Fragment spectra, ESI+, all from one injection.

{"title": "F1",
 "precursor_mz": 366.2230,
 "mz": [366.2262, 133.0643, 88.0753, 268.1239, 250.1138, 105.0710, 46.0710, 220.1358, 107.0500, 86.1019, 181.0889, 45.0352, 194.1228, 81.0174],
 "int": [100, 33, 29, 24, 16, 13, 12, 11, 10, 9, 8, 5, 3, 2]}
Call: Small ions: 105.0710 C8H9+, 88.0753 C4H10NO+. No formula scored well. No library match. RT = 266 s

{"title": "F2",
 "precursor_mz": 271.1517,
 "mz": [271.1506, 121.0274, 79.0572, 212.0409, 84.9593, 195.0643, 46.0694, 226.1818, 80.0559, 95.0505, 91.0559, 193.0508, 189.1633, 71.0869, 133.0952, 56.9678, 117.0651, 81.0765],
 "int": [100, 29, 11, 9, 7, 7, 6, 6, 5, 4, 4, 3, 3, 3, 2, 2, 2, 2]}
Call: Small ions: 71.0869 C5H11+. No formula scored well. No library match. RT = 267 s

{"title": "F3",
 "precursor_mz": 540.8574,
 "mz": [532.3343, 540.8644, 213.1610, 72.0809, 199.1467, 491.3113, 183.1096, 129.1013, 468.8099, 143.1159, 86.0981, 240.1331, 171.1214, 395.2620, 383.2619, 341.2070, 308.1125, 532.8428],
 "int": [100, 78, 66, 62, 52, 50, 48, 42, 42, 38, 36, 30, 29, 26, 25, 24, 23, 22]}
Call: Small ions: 72.0809 C4H10N+. No formula scored well. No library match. RT = 269 s

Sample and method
Source given for the study: unidentified soil organisms
MS platform: TripleTOF 5600
Material: soil
Method: positive mode, TripleTOF 5600
Data set: Nitrogen deposition soil samples
